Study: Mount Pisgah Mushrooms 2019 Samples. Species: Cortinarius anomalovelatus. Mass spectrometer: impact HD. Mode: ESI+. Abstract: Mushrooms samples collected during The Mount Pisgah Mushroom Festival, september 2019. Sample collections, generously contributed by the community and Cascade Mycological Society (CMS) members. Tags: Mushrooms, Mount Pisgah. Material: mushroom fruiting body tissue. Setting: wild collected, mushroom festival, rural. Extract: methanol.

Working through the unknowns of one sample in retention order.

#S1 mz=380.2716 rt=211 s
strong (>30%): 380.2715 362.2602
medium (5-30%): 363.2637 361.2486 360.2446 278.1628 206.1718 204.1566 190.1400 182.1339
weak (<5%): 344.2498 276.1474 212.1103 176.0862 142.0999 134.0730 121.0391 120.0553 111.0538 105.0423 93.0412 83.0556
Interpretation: Precursor loses H2O to 362.2602. Fragments with one fitting formula: 120.0553 C6H6N3+.

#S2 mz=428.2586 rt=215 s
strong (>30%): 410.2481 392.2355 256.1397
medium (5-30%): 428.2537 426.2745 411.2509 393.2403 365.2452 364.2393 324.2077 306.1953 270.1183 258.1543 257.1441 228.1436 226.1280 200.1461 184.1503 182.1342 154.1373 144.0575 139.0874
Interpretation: Precursor loses H2O to 410.2481, 2 H2O to 392.2355. Fragments with one fitting formula: 139.0874 C7H11N2O+.

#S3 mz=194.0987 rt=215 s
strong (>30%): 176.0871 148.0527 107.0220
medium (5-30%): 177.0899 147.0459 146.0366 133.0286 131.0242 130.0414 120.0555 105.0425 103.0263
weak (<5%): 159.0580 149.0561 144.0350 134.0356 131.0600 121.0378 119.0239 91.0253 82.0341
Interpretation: Precursor loses H2O to 176.0871.

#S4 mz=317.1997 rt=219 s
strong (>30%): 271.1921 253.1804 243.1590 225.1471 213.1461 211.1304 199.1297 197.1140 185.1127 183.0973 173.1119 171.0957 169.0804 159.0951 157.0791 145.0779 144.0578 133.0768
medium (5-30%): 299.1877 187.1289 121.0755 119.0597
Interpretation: Precursor loses H2O to 299.1877. Fragments with one fitting formula: 121.0755 C7H9N2+, 119.0597 C7H7N2+.

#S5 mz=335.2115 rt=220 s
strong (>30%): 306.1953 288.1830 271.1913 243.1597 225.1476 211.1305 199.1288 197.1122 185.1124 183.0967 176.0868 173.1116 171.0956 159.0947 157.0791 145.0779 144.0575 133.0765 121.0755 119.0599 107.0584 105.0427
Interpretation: Fragments with one fitting formula: 121.0755 C7H9N2+, 119.0599 C7H7N2+.

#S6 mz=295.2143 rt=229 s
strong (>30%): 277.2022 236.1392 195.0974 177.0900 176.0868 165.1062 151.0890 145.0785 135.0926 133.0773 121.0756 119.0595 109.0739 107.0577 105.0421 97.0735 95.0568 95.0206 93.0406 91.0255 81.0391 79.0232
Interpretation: Precursor loses H2O to 277.2022, C3H9N to 236.1392. Fragments with one fitting formula: 121.0756 C7H9N2+, 119.0595 C7H7N2+.

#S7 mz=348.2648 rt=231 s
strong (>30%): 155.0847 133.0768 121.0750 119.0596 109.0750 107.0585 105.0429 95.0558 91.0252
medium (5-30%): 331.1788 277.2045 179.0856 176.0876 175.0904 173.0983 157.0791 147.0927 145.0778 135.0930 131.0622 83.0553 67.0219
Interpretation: Best ion formula, uncertain: C20H34N3O2+. Another ion of the same compound would help confirm this. Some main peaks are unassigned, so the spectrum may be mixed.

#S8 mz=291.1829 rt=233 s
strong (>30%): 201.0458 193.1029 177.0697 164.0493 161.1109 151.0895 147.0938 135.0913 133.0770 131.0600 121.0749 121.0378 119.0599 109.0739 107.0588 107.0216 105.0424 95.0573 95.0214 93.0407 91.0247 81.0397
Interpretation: Fragments with one fitting formula: 135.0913 C8H11N2+, 131.0600 C8H7N2+, 119.0599 C7H7N2+.

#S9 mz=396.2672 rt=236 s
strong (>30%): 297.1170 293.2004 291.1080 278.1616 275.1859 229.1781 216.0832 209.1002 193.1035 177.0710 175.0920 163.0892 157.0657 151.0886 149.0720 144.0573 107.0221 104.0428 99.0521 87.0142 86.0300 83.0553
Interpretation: No annotation.

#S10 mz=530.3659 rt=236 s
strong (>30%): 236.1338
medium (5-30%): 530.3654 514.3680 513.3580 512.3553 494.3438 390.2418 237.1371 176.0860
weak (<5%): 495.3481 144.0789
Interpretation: Precursor loses H2O to 512.3553, 2 H2O to 494.3438.

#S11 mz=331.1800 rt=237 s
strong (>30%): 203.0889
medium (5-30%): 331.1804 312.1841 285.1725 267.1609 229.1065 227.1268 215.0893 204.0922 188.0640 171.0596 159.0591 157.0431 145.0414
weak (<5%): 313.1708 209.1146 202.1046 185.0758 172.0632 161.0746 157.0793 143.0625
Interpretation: Tentative formulas, best first: C14H27N4O3S+, score 0.09.

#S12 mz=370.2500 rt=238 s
strong (>30%): 370.2495 [C22H32N3O2+ (precursor)] 352.2393 [C22H30N3O+ loss of H2O]
medium (5-30%): 353.2423 334.2287 [C22H28N3+ loss of 2 H2O] 214.1629 198.1308 196.1503
weak (<5%): 354.2460 201.0956
Interpretation: Best ion formula, uncertain: C22H32N3O2+.

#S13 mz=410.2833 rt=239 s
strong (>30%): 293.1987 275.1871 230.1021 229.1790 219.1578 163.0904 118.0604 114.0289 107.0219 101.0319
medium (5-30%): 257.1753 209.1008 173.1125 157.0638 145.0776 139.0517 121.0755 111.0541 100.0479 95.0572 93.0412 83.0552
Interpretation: Fragments with one fitting formula: 121.0755 C7H9N2+.

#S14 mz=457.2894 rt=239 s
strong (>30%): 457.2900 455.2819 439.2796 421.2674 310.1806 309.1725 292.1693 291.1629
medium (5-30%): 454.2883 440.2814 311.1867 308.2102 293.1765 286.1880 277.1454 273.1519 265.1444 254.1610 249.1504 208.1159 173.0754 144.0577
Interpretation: Precursor loses H2O to 439.2796, 2 H2O to 421.2674.

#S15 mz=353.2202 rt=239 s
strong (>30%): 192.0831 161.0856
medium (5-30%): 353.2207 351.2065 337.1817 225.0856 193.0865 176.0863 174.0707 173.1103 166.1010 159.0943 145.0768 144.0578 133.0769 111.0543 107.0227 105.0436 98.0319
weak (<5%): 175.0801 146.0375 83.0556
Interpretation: Best ion formula, uncertain: C20H30N2NaO2+. A better scan would help confirm this. Some main peaks are unassigned, so the spectrum may be mixed.

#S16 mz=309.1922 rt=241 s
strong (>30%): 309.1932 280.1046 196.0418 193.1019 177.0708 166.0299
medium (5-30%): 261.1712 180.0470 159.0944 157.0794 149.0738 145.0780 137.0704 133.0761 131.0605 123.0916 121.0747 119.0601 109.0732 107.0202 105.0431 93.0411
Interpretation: Fragments with one fitting formula: 133.0761 C8H9N2+, 131.0605 C8H7N2+, 123.0916 C7H11N2+, 119.0601 C7H7N2+.

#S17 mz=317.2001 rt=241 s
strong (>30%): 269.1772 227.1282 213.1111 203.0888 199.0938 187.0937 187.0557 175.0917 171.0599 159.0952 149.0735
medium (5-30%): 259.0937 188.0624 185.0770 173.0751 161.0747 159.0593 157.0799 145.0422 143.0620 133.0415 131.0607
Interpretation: Fragments with one fitting formula: 131.0607 C8H7N2+.

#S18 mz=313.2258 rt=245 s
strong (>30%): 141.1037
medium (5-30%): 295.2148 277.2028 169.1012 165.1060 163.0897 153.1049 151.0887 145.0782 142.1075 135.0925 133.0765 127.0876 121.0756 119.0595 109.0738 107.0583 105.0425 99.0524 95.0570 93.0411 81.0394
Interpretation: Precursor loses H2O to 295.2148, 2 H2O to 277.2028. Fragments with one fitting formula: 169.1012 C13H13+, 133.0765 C8H9N2+, 121.0756 C7H9N2+.

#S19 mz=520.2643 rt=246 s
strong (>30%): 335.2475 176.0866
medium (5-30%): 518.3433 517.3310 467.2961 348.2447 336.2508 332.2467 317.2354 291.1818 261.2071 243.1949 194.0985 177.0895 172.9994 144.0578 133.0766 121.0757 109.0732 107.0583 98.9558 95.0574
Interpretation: Fragments with one fitting formula: 121.0757 C7H9N2+.

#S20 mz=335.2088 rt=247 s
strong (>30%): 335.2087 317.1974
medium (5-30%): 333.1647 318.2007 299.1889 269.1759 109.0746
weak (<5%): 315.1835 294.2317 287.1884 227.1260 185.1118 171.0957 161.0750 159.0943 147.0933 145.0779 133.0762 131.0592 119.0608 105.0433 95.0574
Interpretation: Precursor loses H2O to 317.1974. Fragments with one fitting formula: 133.0762 C8H9N2+, 119.0608 C7H7N2+.

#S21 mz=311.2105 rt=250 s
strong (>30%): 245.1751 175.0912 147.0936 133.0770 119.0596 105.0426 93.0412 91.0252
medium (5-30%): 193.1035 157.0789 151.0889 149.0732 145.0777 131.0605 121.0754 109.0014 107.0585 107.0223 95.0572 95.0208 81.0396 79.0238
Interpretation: Fragments with one fitting formula: 131.0605 C8H7N2+, 121.0754 C7H9N2+, 119.0596 C7H7N2+.

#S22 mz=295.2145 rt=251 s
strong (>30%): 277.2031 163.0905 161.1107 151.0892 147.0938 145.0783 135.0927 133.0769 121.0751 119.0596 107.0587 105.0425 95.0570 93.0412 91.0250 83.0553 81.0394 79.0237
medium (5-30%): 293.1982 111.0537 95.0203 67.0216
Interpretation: Precursor loses H2O to 277.2031. Fragments with one fitting formula: 121.0751 C7H9N2+, 119.0596 C7H7N2+.
